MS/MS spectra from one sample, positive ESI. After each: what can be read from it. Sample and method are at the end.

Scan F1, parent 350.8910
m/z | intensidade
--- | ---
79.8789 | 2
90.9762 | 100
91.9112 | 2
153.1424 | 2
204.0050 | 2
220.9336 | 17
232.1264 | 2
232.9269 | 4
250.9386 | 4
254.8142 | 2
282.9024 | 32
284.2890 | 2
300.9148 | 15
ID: Likely inorganic or metal-containing ion. tR 0.6 min.

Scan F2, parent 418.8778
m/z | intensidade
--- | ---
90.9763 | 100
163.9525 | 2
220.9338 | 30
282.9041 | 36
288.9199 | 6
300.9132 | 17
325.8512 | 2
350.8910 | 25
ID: Likely inorganic or metal-containing ion. tR 0.6 min.

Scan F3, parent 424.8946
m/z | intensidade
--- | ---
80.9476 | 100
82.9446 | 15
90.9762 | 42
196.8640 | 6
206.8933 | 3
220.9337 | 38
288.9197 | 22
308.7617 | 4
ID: Likely inorganic or metal-containing ion. tR 0.6 min.

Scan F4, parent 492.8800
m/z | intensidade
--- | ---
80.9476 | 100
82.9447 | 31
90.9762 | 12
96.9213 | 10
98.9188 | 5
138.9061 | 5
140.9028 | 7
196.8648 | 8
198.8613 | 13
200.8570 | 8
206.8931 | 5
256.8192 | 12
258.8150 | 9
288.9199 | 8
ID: Likely inorganic or metal-containing ion. tR 0.6 min.

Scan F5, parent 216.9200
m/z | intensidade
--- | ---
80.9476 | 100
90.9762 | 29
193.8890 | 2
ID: Likely inorganic or metal-containing ion. tR 0.6 min.

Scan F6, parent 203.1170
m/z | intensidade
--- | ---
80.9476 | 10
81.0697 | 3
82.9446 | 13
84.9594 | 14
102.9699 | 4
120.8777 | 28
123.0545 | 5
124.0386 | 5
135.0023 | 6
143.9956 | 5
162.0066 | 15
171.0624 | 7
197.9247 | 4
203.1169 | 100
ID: Best ion formula, uncertain: C12H15N2O+. A better scan would help confirm this. tR 0.7 min.

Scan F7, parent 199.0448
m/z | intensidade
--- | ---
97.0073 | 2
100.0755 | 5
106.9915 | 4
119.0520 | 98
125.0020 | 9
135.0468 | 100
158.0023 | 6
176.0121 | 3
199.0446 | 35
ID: Ranked ion formulas (unconfirmed): C6H15O3S2+ 0.12. tR 1.2 min.

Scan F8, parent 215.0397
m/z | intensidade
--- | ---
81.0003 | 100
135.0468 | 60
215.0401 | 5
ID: C6H15O4S2+; most likely C6H14O4S2 as [M+H]+. No structure assigned. tR 2.2 min.
Fragment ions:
81.0003 = CH5O2S+ loss of C5H10O2S
135.0468 = C5H11O2S+ loss of CH4O2S
215.0401 = C6H15O4S2+ (precursor)

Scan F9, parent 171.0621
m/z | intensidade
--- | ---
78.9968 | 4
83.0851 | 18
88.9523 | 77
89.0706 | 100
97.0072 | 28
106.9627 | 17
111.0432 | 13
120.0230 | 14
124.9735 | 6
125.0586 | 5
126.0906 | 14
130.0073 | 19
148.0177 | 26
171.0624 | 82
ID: Best ion formula, uncertain: C6H12NaO4+. The call may need more than this one scan. Much of the strong signal is not assigned to this ion. tR 2.3 min.

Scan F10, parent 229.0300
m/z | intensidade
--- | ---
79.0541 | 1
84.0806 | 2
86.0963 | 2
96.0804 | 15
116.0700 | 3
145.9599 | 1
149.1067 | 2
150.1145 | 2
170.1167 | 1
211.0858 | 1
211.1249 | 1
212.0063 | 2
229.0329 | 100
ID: Ranked ion formulas (unconfirmed): C8H10ClN4S+ 0.42. tR 2.4 min.

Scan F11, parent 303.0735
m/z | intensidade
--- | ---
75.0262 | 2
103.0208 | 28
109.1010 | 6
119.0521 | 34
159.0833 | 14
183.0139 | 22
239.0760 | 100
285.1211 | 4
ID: Ranked ion formulas (unconfirmed): C10H15N4O5S+ 0.16. Small ions: 109.1010 C8H13+. tR 2.7 min.

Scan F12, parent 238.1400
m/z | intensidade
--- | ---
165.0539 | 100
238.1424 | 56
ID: Best ion formula, uncertain: C13H20NO3+. tR 2.7 min.
Fragment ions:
165.0539 = C9H9O3+ loss of C4H11N
238.1424 = C13H20NO3+ (precursor)

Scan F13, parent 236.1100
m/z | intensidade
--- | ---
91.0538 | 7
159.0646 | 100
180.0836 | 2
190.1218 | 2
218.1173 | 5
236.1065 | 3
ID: Small ions: 91.0538 C7H7+. tR 2.8 min.

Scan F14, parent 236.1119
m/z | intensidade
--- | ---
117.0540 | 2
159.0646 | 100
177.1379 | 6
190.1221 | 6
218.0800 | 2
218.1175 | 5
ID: Likely triacetin, CC(=O)OCC(COC(C)=O)OC(C)=O (C9H14O6, [M+NH4]+). tR 3.2 min.
Possible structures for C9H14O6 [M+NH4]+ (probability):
triacetin, CC(=O)OCC(COC(C)=O)OC(C)=O, p=0.81
1,1-diacetyloxypropan-2-yl acetate, CC(=O)OC(C)C(OC(C)=O)OC(C)=O, p=0.04
other, p=0.15
Fragment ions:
159.0646 = C7H11O4+ loss of C2H7NO2

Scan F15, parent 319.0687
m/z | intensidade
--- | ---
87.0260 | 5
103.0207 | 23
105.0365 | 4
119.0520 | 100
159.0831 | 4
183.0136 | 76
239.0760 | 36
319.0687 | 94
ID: Ranked ion formulas (unconfirmed): C10H15N4O6S+ 0.18. tR 3.3 min.

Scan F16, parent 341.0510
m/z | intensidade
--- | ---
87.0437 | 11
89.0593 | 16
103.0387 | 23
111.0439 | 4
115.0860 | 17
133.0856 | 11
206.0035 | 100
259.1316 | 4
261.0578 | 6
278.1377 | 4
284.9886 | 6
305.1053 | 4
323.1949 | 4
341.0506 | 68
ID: Small ions: 133.0856 C6H13O3+, 115.0860 C5H11N2O+, 103.0387 C4H7O3+, 89.0593 C4H9O2+, 87.0437 C4H7O2+. Commonly read as 89.0593 (polyethylene glycol unit), though other structures fit. tR 3.3 min.

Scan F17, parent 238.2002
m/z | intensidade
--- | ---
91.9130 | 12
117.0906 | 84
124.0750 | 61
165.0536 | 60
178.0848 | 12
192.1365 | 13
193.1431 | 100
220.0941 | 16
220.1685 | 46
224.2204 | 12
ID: Best ion formula, uncertain: C11H28NO4+. A better scan would help confirm this. tR 3.4 min.

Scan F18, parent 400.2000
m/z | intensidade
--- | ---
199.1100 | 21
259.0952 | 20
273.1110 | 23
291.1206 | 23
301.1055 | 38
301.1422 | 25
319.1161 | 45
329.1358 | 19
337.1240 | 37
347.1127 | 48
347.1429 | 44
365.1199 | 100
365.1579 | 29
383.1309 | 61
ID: No annotation. tR 3.5 min.

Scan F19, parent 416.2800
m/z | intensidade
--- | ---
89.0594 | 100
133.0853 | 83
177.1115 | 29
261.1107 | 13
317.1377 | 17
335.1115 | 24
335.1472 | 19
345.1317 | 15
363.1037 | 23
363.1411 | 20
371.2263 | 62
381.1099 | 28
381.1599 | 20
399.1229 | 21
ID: Small ions: 133.0853 C6H13O3+, 89.0594 C4H9O2+. Commonly read as 133.0853 (polyethylene glycol unit), 89.0594 (polyethylene glycol unit), though other structures fit. tR 3.5 min.

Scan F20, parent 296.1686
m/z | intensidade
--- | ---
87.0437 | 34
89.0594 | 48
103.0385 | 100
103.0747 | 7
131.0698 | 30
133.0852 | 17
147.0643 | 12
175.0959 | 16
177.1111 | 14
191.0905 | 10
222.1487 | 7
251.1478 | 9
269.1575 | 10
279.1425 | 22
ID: [M+NH4]+ of C12H22O7; best candidate, uncertain: 1,4,7,10,13,16-hexaoxacyclooctadecan-2-one, O=C1COCCOCCOCCOCCOCCO1. tR 3.5 min.
Possible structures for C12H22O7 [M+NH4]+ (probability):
1,4,7,10,13,16-hexaoxacyclooctadecan-2-one, O=C1COCCOCCOCCOCCOCCO1, p=0.66
other, p=0.34
Fragment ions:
87.0437 = C4H7O2+
89.0594 = C4H9O2+
103.0385 = C4H7O3+ loss of C8H19NO4
103.0747 = C5H11O2+ loss of C7H15NO5
131.0698 = C6H11O3+ loss of C6H15NO4
133.0852 = C6H13O3+ loss of C6H13NO4
147.0643 = C6H11O4+ loss of C6H15NO3
175.0959 = C8H15O4+ loss of C4H11NO3
177.1111 = C8H17O4+ loss of C4H9NO3
191.0905 = C8H15O5+ loss of C4H11NO2
251.1478 = C11H23O6+ loss of CH3NO
269.1575 = C11H25O7+ loss of HCN
279.1425 = C12H23O7+ loss of NH3

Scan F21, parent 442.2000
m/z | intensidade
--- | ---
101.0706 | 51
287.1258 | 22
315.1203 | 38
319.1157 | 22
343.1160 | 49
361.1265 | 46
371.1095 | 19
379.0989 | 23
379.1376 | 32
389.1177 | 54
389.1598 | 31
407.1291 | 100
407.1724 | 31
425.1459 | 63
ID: Likely metal adduct ion. tR 3.6 min.

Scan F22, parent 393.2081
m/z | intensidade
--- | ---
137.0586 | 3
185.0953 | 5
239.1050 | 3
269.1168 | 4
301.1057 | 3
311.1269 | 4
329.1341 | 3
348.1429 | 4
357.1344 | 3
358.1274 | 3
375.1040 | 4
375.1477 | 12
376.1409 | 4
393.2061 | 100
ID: The ion is C16H34NaO9+. This ion alone may not settle the call. tR 3.6 min.

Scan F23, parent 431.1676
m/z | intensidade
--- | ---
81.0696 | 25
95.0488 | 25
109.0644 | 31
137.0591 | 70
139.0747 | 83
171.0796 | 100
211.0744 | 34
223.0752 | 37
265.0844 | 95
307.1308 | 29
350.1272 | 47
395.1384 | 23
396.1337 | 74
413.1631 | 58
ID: Best ion formula, uncertain: C23H27O8+. tR 3.6 min.
Fragment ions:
81.0696 = C6H9+
95.0488 = C6H7O+
109.0644 = C7H9O+
137.0591 = C8H9O2+
139.0747 = C8H11O2+
171.0796 = C12H11O+
211.0744 = C14H11O2+
223.0752 = C15H11O2+
265.0844 = C17H13O3+ loss of C6H14O5
307.1308 = C20H19O3+ loss of C3H8O5

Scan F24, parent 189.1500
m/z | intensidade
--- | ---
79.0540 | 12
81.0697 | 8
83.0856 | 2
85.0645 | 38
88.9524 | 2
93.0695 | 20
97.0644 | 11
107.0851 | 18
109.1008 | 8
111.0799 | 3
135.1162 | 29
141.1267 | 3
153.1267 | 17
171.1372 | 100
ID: Small ions: 135.1162 C10H15+, 85.0645 C5H9O+. tR 3.6 min.

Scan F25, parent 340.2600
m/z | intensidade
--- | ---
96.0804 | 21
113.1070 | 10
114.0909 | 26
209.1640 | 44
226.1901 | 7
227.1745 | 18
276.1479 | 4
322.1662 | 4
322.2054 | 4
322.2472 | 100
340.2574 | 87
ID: Small ions: 114.0909 C6H12NO+, 113.1070 C6H13N2+, 96.0804 C6H10N+. tR 3.7 min.

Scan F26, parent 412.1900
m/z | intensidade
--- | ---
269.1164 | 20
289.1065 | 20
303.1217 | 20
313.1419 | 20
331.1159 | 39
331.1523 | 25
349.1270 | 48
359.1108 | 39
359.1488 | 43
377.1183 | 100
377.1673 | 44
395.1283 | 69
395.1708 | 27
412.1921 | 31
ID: No confident match or formula. tR 3.7 min.

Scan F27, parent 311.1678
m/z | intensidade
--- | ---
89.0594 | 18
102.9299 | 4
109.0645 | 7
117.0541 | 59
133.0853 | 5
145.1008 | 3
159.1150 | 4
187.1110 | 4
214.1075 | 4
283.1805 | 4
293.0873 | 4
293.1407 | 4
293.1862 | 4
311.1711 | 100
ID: Ranked ion formulas (unconfirmed): C13H27O8+ 0.16. Small ions: 145.1008 C11H13+, 133.0853 C6H13O3+, 117.0541 C5H9O3+, 109.0645 C7H9O+, 89.0594 C4H9O2+. Commonly read as 89.0594 (polyethylene glycol unit), though other structures fit. tR 3.8 min.

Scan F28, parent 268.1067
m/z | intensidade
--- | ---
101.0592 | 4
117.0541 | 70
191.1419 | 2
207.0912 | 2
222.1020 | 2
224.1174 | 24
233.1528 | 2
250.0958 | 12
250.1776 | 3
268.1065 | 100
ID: Best ion formula, uncertain: C15H14N3O2+. This ion alone may not settle the call. tR 3.9 min.

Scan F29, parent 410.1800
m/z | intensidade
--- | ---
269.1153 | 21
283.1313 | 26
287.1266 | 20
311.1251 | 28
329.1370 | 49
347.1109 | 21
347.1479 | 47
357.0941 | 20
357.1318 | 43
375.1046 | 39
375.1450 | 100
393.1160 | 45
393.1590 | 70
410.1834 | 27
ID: C20H28NO8+; most likely C20H24O8 as [M+NH4]+. No structure assigned. tR 4.0 min.

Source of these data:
Source given for the study: environmental samples
MS platform: Q Exactive
Sample: extract: solid phase extraction (PPL), methanol; method: C18 reverse phase, positive mode, Q Exactive; material: soil dissolved organic matter; setting: Amazon rain-forest soil
Dataset: Soil DOM
MassIVE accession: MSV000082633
